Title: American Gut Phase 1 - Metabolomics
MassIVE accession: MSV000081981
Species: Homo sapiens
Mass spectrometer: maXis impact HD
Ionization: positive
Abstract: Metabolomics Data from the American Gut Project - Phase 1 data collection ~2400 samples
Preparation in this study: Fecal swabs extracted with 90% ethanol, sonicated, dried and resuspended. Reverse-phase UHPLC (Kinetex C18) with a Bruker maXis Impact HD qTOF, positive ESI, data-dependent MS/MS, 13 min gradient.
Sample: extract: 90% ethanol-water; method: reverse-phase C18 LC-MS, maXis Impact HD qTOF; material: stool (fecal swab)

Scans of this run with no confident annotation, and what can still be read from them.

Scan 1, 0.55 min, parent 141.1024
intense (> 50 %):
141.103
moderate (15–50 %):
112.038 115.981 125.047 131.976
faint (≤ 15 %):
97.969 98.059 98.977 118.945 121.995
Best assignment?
Tentative composition C7H13N2O+.

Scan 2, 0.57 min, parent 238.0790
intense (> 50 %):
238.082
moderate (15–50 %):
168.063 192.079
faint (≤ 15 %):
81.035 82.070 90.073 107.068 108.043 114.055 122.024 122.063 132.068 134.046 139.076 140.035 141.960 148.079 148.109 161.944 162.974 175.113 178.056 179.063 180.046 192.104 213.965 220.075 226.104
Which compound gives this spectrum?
Small ions: 140.035 C6H6NO3+, 114.055 C5H8NO2+.

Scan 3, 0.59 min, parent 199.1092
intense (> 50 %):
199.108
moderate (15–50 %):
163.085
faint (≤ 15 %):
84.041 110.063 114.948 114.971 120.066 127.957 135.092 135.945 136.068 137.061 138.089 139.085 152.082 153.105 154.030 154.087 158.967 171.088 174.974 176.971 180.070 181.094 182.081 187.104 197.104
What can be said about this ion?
Tentative composition C9H15N2O3+. This ion alone may not settle the call.

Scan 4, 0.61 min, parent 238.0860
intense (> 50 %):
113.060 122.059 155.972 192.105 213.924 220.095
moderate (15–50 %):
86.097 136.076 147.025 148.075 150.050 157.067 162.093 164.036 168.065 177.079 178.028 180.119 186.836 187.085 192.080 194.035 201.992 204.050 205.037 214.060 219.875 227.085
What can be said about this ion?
Small ions: 86.097 C5H12N+.

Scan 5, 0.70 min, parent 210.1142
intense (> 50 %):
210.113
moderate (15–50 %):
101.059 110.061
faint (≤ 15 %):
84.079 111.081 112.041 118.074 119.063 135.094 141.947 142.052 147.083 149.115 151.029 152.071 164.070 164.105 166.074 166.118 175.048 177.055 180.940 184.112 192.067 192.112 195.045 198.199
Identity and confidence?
Neutral losses: C5H8 to 142.052. Small ions: 112.041 C5H6NO2+, 111.081 C7H11O+, 110.061 C6H8NO+.

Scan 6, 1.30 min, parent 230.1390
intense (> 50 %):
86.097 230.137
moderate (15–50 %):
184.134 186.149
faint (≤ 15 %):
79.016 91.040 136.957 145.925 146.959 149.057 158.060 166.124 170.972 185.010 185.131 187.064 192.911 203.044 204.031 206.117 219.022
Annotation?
Neutral losses: CO2 to 186.149, CH2O2 to 184.134. Formula candidates: C11H20NO4+ (39% of fragment height). The first would be C11H19NO4 as [M+H]+. If C11H20NO4+: assigned ions: 186.149 C10H20NO2+, 184.134 C10H18NO2+, 166.124 C10H16NO+, 91.040 C3H7O3+, 86.097 C5H12N+.

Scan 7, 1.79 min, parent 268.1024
intense (> 50 %):
103.040 [C4H7O3+]
moderate (15–50 %):
119.071 [C5H11O3+] 147.070 221.104 253.133
faint (≤ 15 %):
87.047 88.047 89.061 103.076 [C5H11O2+] 117.049 121.077 136.067 145.047 148.078 165.072 166.082 175.094 180.107 189.079 191.095 192.090 204.103 205.107 207.122 222.117 235.115 250.113 258.938
Which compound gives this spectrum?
Tentative composition C9H18NO8+.

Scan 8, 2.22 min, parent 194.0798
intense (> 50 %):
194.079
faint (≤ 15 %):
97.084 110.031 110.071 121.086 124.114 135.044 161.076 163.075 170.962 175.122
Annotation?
Tentative composition C8H13NNaO3+. This ion alone may not settle the call.

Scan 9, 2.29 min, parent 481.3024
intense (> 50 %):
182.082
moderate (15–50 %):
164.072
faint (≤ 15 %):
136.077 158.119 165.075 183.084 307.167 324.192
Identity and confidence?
Small ions: 158.119 C8H16NO2+, 136.077 C8H10NO+.

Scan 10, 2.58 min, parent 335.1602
intense (> 50 %):
275.142 [C15H19N2O3+] 317.149 335.161 [C17H23N2O5+ precursor]
moderate (15–50 %):
333.180
faint (≤ 15 %):
126.094 135.056 [C7H7N2O+] 148.079 168.082 [C12H10N+] 188.132 215.117 216.131 229.135 [C14H17N2O+] 231.143 232.121 233.086 233.130 [C13H17N2O2+] 235.114 237.063 255.112 257.129 [C15H17N2O2+] 258.109 259.107 260.116 276.137 [C16H20O4+•] 304.118 [C16H18NO5+] 318.157 319.165 333.143
Annotation?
Tentative composition C17H23N2O5+.

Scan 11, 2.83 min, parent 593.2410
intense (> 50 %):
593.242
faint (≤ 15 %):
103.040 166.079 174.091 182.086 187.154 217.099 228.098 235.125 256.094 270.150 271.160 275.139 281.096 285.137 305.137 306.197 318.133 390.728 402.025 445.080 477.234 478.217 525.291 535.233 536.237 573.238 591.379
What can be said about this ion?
Neutral losses: HF to 573.238. Small ions: 103.040 C4H7O3+.

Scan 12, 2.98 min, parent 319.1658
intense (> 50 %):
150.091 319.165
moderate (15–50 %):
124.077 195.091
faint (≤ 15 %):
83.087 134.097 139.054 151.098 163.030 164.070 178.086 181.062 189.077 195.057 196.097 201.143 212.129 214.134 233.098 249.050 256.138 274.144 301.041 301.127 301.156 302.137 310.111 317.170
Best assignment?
Neutral losses: H2O to 301.156, CH3NO to 274.144. Small ions: 134.097 C9H12N+, 124.077 C7H10NO+, 83.087 C6H11+.

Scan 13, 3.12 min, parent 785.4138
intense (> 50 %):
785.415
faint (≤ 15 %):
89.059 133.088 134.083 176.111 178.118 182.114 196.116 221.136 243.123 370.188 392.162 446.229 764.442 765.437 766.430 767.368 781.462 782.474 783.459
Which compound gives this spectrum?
Small ions: 134.083 C5H12NO3+, 89.059 C4H9O2+.

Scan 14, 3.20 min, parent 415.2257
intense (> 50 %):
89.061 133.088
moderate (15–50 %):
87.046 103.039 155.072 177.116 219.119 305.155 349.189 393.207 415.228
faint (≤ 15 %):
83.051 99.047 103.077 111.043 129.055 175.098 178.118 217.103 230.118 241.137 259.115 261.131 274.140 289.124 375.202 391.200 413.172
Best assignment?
Small ions: 155.072 C8H11O3+, 103.039 C4H7O3+, 89.061 C4H9O2+.

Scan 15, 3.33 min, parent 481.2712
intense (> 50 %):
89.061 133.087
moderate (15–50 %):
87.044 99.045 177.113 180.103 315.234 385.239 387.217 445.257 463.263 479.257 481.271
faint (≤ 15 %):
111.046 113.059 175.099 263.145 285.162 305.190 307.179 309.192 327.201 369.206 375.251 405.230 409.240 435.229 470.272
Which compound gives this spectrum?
Neutral losses: H2O to 463.263. Small ions: 133.087 C6H13O3+, 99.045 C5H7O2+, 89.061 C4H9O2+, 87.044 C4H7O2+.

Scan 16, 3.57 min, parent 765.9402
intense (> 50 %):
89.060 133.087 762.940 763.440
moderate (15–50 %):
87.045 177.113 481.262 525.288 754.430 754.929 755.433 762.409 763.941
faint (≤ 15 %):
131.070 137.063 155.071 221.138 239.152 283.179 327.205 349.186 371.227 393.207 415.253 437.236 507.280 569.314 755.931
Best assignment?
Small ions: 155.071 C8H11O3+, 133.087 C6H13O3+, 89.060 C4H9O2+, 87.045 C4H7O2+.

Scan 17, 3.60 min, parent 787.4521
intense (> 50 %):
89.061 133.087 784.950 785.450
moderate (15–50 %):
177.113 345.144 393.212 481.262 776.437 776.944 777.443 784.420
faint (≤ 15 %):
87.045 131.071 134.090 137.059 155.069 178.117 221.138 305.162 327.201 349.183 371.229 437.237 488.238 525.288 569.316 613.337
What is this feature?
Small ions: 89.061 C4H9O2+, 87.045 C4H7O2+.

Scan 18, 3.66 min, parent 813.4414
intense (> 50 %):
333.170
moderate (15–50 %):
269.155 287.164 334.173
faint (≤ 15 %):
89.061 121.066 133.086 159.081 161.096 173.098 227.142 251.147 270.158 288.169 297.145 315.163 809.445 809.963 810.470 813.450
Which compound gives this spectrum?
Small ions: 121.066 C8H9O+, 89.061 C4H9O2+.

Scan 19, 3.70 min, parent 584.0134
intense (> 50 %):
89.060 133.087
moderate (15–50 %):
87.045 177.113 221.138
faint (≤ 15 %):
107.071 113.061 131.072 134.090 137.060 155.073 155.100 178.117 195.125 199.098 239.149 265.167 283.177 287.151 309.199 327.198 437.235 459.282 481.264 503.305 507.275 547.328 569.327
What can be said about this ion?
Small ions: 133.087 C6H13O3+, 131.072 C6H11O3+, 113.061 C6H9O2+, 89.060 C4H9O2+, 87.045 C4H7O2+.
